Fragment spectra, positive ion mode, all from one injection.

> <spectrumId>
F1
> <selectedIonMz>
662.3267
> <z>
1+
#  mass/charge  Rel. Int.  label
1  110.071  0.147  C5H8N3+
2  130.051  0.107  C5H8NO3+
3  147.077  0.303  C5H11N2O3+
4  176.082  0.053  C9H10N3O+
5  221.103  0.231
6  227.103  0.062
7  244.129  0.846  C10H18N3O4+
8  249.098  0.490
9  260.114  0.110  C12H14N5O2+
10  278.125  0.478
11  306.119  1.000
12  373.199  0.094
13  391.208  0.314
14  419.204  0.667
15  662.327  0.359  C29H44N9O9+ (precursor)
Result: Ion C29H44N9O9+, likely [M+H]+ of C29H43N9O9; structure open. Confidence 0.75. RT 1.7 min.
Possible structures for C29H43N9O9 [M+H]+ (probability): CCC(C)C(NC(=O)CNC(=O)C(Cc1cnc[nH]1)NC(=O)C1CCC(=O)N1)C(=O)N1CCCC1C(=O)NC(CCC(N)=O)C(=O)O (in silico): 8%; CC(C)CC(NC(=O)CNC(=O)C(Cc1cnc[nH]1)NC(=O)C1CCC(=O)N1)C(=O)N1CCCC1C(=O)NC(CCC(N)=O)C(=O)O (in silico): 5%; none of these: 87%

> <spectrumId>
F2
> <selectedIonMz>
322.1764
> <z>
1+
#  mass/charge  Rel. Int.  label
1  84.960  0.070
2  120.081  1.000  C8H10N+
3  219.150  0.430  C13H19N2O+
4  223.108  0.255  C11H15N2O3+ loss of C5H9NO
5  247.144  0.112  C14H19N2O2+ loss of C2H5NO2
6  299.091  0.114
Result: Likely Val-Phe-Gly, CC(C)C(N)C(=O)NC(Cc1ccccc1)C(=O)NCC(=O)O or a close isomer (C16H23N3O4, [M+H]+). Confidence 0.77. RT 1.5 min.
Possible structures for C16H23N3O4 [M+H]+ (probability): Val-Phe-Gly, CC(C)C(N)C(=O)NC(Cc1ccccc1)C(=O)NCC(=O)O: 77%; none of these: 23%

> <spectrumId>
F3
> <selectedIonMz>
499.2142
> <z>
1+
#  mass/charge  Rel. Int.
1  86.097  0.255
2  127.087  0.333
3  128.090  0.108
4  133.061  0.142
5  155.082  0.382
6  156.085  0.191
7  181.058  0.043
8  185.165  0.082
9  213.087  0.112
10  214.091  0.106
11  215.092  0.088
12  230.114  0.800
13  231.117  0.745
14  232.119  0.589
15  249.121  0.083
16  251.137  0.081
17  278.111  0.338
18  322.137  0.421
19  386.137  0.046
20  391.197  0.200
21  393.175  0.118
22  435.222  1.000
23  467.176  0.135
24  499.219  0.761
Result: Low-mass fragments fit 155.082 C7H11N2O2+, 127.087 C6H11N2O+, 86.097 C5H12N+. Often a marker: 86.097 (leucine or isoleucine immonium); isomers are possible. RT 1.6 min.

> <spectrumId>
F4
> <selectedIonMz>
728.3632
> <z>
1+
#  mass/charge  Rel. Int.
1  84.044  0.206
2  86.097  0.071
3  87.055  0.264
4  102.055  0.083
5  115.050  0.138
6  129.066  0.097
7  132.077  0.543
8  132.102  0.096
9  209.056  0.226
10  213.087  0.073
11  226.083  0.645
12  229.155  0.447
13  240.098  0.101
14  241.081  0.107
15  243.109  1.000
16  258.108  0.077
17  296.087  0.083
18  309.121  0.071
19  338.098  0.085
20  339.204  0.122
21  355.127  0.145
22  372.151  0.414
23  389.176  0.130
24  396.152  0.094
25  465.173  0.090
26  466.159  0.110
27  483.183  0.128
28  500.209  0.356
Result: Low-mass fragments fit 132.102 C6H14NO2+, 129.066 C5H9N2O2+, 115.050 C4H7N2O2+, 102.055 C4H8NO2+, 87.055 C3H7N2O+, 86.097 C5H12N+, 84.044 C4H6NO+. Often a marker: 84.044 (glutamate or glutamine fragment); isomers are possible. RT 1.7 min.

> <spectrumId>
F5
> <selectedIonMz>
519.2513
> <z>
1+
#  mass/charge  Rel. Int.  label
1  84.045  0.185  C4H6NO+
2  86.097  0.107  C5H12N+
3  102.055  0.151  C4H8NO2+
4  129.066  0.031  C5H9N2O2+
5  130.050  0.068  C5H8NO3+
6  148.061  0.055
7  195.075  0.053  C7H12N2NaO3+
8  197.129  0.126  C10H17N2O2+
9  215.139  0.151  C10H19N2O3+
10  225.123  0.063  C11H17N2O3+
11  241.082  0.097
12  243.134  0.036
13  259.093  0.252
14  262.153  0.209  C12H21N3NaO2+
15  277.104  0.039
16  290.147  0.037
17  308.157  0.084
18  359.206  0.047
19  404.227  0.069  C18H31N5NaO4+
20  405.210  0.211
21  414.250  0.030
22  430.242  0.753  C20H33N5NaO4+ loss of C2H3NO3
23  502.228  0.538  C22H33N5NaO7+ loss of NH3
24  519.254  1.000  C22H36N6NaO7+ (precursor)
Result: Ion C22H36N6NaO7+, likely [M+Na]+ of C22H36N6O7; structure open. Likely class: Polypeptides. A better scan would help confirm this. Confidence 0.92. RT 1.6 min.

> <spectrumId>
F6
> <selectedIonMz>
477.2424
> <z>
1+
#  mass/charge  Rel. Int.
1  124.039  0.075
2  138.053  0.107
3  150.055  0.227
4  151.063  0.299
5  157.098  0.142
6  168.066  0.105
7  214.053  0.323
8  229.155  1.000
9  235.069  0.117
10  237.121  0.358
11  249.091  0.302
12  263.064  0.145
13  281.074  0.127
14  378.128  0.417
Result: Low-mass fragments fit 168.066 C8H10NO3+, 157.098 C7H13N2O2+, 124.039 C6H6NO2+. RT 1.7 min.

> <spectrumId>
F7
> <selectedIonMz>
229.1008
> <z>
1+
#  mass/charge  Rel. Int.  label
1  125.071  0.221  C6H9N2O+
2  153.102  0.112  C8H13N2O+ loss of C2H4OS
3  181.097  1.000  C9H13N2O2+ loss of CH4S
4  229.101  0.178  C10H17N2O2S+ (precursor)
Result: [M+H]+ of C10H16N2O2S; a weak lead is cyclo(methionylpropyl), CSCCC1NC(=O)C2CCCN2C1=O or something close to it. Confidence 0.59. RT 1.7 min.
Possible structures for C10H16N2O2S [M+H]+ (probability): cyclo(methionylpropyl), CSCCC1NC(=O)C2CCCN2C1=O: 59%; none of these: 41%

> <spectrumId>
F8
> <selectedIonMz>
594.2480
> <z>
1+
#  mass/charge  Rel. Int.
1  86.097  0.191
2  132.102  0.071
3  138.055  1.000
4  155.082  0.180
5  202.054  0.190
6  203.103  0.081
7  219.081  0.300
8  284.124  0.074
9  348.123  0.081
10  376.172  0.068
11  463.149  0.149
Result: Low-mass fragments fit 155.082 C7H11N2O2+, 138.055 C7H8NO2+, 132.102 C6H14NO2+, 86.097 C5H12N+. Often a marker: 86.097 (leucine or isoleucine immonium); isomers are possible. RT 1.6 min.

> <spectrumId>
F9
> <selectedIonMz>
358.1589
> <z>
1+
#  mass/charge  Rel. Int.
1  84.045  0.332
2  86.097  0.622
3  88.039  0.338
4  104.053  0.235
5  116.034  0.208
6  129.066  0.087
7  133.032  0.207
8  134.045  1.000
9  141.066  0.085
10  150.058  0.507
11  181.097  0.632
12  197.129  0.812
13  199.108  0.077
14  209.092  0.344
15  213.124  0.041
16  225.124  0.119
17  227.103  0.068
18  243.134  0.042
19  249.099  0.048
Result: Low-mass fragments fit 141.066 C6H9N2O2+, 129.066 C5H9N2O2+, 116.034 C4H6NO3+, 88.039 C3H6NO2+, 86.097 C5H12N+, 84.045 C4H6NO+. Often a marker: 86.097 (leucine or isoleucine immonium), 84.045 (glutamate or glutamine fragment); isomers are possible. RT 1.7 min.

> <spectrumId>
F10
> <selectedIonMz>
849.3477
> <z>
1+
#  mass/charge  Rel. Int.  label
1  84.045  0.301  C4H6NO+
2  86.097  0.461  C5H12N+
3  101.071  0.092  C4H9N2O+
4  102.055  0.085  C4H8NO2+
5  134.045  0.093  C4H8NO4+
6  140.071  0.076  C7H10NO2+
7  181.061  0.076  C8H9N2O3+
8  185.092  0.091  C8H13N2O3+
9  197.129  0.078  C10H17N2O2+
10  199.071  0.079  C8H11N2O4+
11  203.103  0.395  C8H15N2O4+
12  213.087  0.150  C9H13N2O4+
13  215.139  0.068  C10H19N2O3+
14  217.082  0.267  C8H13N2O5+
15  225.124  0.211  C11H17N2O3+
16  227.066  0.224  C9H11N2O5+
17  231.098  0.476  C9H15N2O5+
18  242.150  0.152  C11H20N3O3+
19  244.093  0.511
20  245.077  1.000  C9H13N2O6+
21  262.103  0.331  C9H16N3O6+
22  346.126  0.392
23  358.160  0.257
24  375.185  0.073
25  439.145  0.063
26  475.165  0.298
27  570.239  0.148
28  588.251  0.077
Result: Ion C33H53N8O18+, likely [M+H]+ of C33H52N8O18; structure open. Confidence 0.86. RT 1.6 min.

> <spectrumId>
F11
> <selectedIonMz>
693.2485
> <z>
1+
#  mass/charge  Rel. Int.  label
1  96.045  0.058  C5H6NO+
2  139.087  0.401
3  165.066  0.312  C8H9N2O2+
4  167.082  0.403
5  183.077  0.060  C8H11N2O3+
6  183.113  0.059  C9H15N2O2+
7  199.108  0.144
8  210.123  0.119  C10H16N3O2+
9  224.103  0.098  C10H14N3O3+
10  227.103  0.376
11  229.119  0.071
12  296.125  0.087
13  321.156  1.000
14  326.171  0.064  C15H24N3O5+
15  344.182  0.233
16  349.151  0.405
17  450.201  0.099
18  478.193  0.485
19  577.261  0.074
20  595.271  0.301  C26H39N6O10+ loss of H3PO4
Result: Tentative composition C26H42N6O14P+. Confidence 0.55. RT 1.6 min.
Possible structures for C26H41N6O14P [M+H]+ (probability): CC(NC(=O)C1CCC(=O)N1)C(=O)NC(COP(=O)(O)O)C(=O)N1CCCC1C(=O)NC(CCC(=O)O)C(=O)NC(C(=O)O)C(C)C (in silico): 13%; none of these: 87%

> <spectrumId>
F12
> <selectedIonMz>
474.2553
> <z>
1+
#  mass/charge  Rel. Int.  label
1  84.044  0.221  C4H6NO+
2  86.097  0.577  C5H12N+
3  87.055  0.301  C3H7N2O+
4  102.055  0.330  C4H8NO2+
5  132.102  0.439  C6H14NO2+
6  166.087  0.209  C9H12NO2+
7  169.098  0.325  C8H13N2O2+
8  187.108  0.173  C8H15N2O3+
9  197.092  0.361  C9H13N2O3+
10  197.128  0.442  C10H17N2O2+
11  200.139  0.161  C9H18N3O2+
12  201.124  0.431  C9H17N2O3+
13  212.092  0.318  C10H14NO4+
14  214.119  0.837  C9H16N3O3+
15  215.139  0.182  C10H19N2O3+
16  216.098  0.213  C8H14N3O4+
17  226.083  0.336  C9H12N3O4+
18  229.119  0.815  C10H17N2O4+
19  243.134  1.000  C11H19N2O4+
20  244.093  0.405  C9H14N3O5+
21  246.145  0.610  C10H20N3O4+
22  261.147  0.178  C14H19N3O2+•
23  294.145  0.177  C14H20N3O4+
24  326.135  0.228  C14H20N3O6+
25  343.162  0.644  C14H23N4O6+
26  344.146  0.184  C14H22N3O7+
27  375.186  0.164
28  411.225  0.211  C19H31N4O6+ loss of CH5NO2
Result: Tentative composition C20H36N5O8+. Confidence 0.62. RT 1.7 min.

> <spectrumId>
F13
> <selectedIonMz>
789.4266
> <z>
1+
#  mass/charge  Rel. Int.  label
1  86.097  0.043  C5H12N+
2  110.071  0.936  C5H8N3+
3  126.055  0.046  C6H8NO2+
4  155.093  0.508  C6H11N4O+
5  183.150  0.047  C10H19N2O+
6  209.092  0.041  C10H13N2O3+
7  211.144  0.050  C11H19N2O2+
8  217.119  0.494  C9H17N2O4+
9  220.119  0.043  C10H14N5O+
10  221.104  0.125  C10H13N4O2+
11  248.114  0.126  C11H14N5O2+
12  249.098  0.429
13  266.125  0.618
14  314.171  1.000  C14H24N3O5+
15  322.176  0.046
16  328.139  0.042
17  339.202  0.057
18  476.262  0.270
19  524.308  0.140
20  789.425  0.275  C36H57N10O10+ (precursor)
Result: Tentative composition C36H57N10O10+. Confidence 0.68. RT 1.7 min.
Possible structures for C36H56N10O10 [M+H]+ (probability): CC(C)CC(NC(=O)C1CCCN1C(=O)C(CCC(N)=O)NC(=O)C(N)Cc1cnc[nH]1)C(=O)N1CCCC1C(=O)N1CCCC1C(=O)NC(C(=O)O)C(C)O (in silico): 8%; CCC(C)C(NC(=O)C1CCCN1C(=O)C(CCC(N)=O)NC(=O)C(N)Cc1cnc[nH]1)C(=O)N1CCCC1C(=O)N1CCCC1C(=O)NC(C(=O)O)C(C)O (in silico): 3%; none of these: 89%

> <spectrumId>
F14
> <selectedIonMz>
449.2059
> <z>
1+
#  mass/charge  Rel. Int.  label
1  104.053  1.000  C4H10NS+
2  116.071  0.516  C5H10NO2+
3  130.086  0.139  C6H12NO2+
4  141.066  0.128  C6H9N2O2+
5  157.097  0.093  C7H13N2O2+
6  175.108  0.153  C7H15N2O3+
7  185.092  0.565  C8H13N2O3+
8  203.103  0.233  C8H15N2O4+
9  244.112  0.042
10  247.111  0.336  C10H19N2O3S+
11  271.111  0.045  C12H19N2O3S+
12  316.133  0.248  C13H22N3O4S+
Result: [M+H]+ of C18H32N4O7S; a weak lead is CSCCC(NC(=O)C(NC(=O)C(N)C(C)O)C(C)O)C(=O)N1CCCC1C(=O)O or something close to it. Confidence 0.55. RT 1.6 min.
Possible structures for C18H32N4O7S [M+H]+ (probability): CSCCC(NC(=O)C(NC(=O)C(N)C(C)O)C(C)O)C(=O)N1CCCC1C(=O)O: 55%; none of these: 45%

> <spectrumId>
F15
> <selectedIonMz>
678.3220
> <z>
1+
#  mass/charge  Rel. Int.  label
1  110.072  0.054  C5H8N3+
2  130.050  0.083  C5H8NO3+
3  147.076  0.378  C5H11N2O3+
4  193.073  0.086  C8H9N4O2+
5  217.073  0.078  C10H9N4O2+
6  227.103  0.095
7  235.083  0.709  C10H11N4O3+
8  244.129  1.000  C10H18N3O4+
9  294.120  0.127
10  304.104  0.658
11  322.115  0.717
12  357.215  0.042
13  389.193  0.142
14  407.203  0.174
15  417.188  0.270
16  435.200  0.372
17  678.321  0.220  C29H44N9O10+ (precursor)
Result: Tentative composition C29H44N9O10+. Confidence 0.85. RT 1.5 min.

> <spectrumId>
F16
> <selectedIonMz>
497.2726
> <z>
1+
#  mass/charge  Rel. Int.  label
1  86.096  0.065  C5H12N+
2  127.087  0.195  C6H11N2O+
3  133.061  0.070  C4H9N2O3+
4  155.082  0.245  C7H11N2O2+
5  213.087  0.122  C9H13N2O4+
6  230.114  1.000  C9H16N3O4+
Result: [M+H]+ of C22H36N6O7; a weak lead is CCC(C)C(NC(=O)C1CCCN1C(=O)CN)C(=O)N1CCCC1C(=O)NC(CC(N)=O)C(=O)O or something close to it. Confidence 0.52. RT 1.7 min.
Possible structures for C22H36N6O7 [M+H]+ (probability): CCC(C)C(NC(=O)C1CCCN1C(=O)CN)C(=O)N1CCCC1C(=O)NC(CC(N)=O)C(=O)O: 30%; CC(C)CC(NC(=O)C1CCCN1C(=O)CN)C(=O)N1CCCC1C(=O)NC(CC(N)=O)C(=O)O (in silico): 10%; none of these: 60%

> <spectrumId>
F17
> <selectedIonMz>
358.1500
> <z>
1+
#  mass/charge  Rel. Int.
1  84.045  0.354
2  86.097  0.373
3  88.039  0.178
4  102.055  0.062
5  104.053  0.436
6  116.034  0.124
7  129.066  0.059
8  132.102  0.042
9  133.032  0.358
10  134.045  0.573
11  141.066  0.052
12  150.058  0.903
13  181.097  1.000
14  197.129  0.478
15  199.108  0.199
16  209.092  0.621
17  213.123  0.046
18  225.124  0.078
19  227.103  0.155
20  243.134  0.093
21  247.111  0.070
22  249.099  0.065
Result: Low-mass fragments fit 141.066 C6H9N2O2+, 129.066 C5H9N2O2+, 116.034 C4H6NO3+, 102.055 C4H8NO2+, 88.039 C3H6NO2+, 86.097 C5H12N+, 84.045 C4H6NO+. Often a marker: 86.097 (leucine or isoleucine immonium), 84.045 (glutamate or glutamine fragment); isomers are possible. RT 1.7 min.

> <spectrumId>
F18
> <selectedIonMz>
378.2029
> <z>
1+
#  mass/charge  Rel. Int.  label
1  116.071  0.865  C5H10NO2+
2  136.076  1.000  C8H10NO+
3  235.144  0.565  C13H19N2O2+
4  263.139  0.145  C14H19N2O3+
5  279.134  0.041  C14H19N2O4+ loss of C5H9NO
Result: [M+H]+ of C19H27N3O5; a weak lead is Tyr-Val-Pro, CC(C)C(NC(=O)C(N)Cc1ccc(O)cc1)C(=O)N1CCCC1C(=O)O or something close to it. Confidence 0.52. RT 1.6 min.
Possible structures for C19H27N3O5 [M+H]+ (probability): Val-Tyr-Pro, CC(C)C(N)C(=O)NC(Cc1ccc(O)cc1)C(=O)N1CCCC1C(=O)O: 27%; Tyr-Val-Pro, CC(C)C(NC(=O)C(N)Cc1ccc(O)cc1)C(=O)N1CCCC1C(=O)O: 20%; none of these: 53%

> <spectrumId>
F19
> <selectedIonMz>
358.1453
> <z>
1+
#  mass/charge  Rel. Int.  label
1  84.045  0.297  C4H6NO+
2  86.097  0.211  C5H12N+
3  88.039  0.076  C3H6NO2+
4  102.055  0.068  C4H8NO2+
5  104.053  0.400  C4H10NS+
6  116.034  0.055  C4H6NO3+
7  132.102  0.041  C6H14NO2+
8  133.032  0.370  C5H9O2S+
9  134.045  0.279  C4H8NO4+
10  150.058  0.928  C5H12NO2S+
11  181.097  1.000  C9H13N2O2+
12  197.128  0.279  C10H17N2O2+
13  199.108  0.244  C9H15N2O3+
14  209.092  0.662  C10H13N2O3+
15  225.124  0.044  C11H17N2O3+
16  227.103  0.208  C10H15N2O4+
17  243.134  0.109  C11H19N2O4+
18  247.111  0.054  C10H19N2O3S+
19  340.133  0.045  C15H22N3O4S+ loss of H2O
Result: Tentative composition C15H24N3O5S+. Confidence 0.77. RT 1.7 min.

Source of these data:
Organisms in the study include: Pseudomonas, Bacillus
Acquired on: Q Exactive
Study design: Time course of interaction between Pseudomonas and Bacillus in LB medium, sampled at 24, 48, 72 and 96 hours. Cultures include Bacillus strain 3610, Pseudomonas strain 1606, a T6SS-related strain and a triple mutant, plus LB medium controls.
Time: 72 hours
Dataset: Pseud Bac timecourse
MassIVE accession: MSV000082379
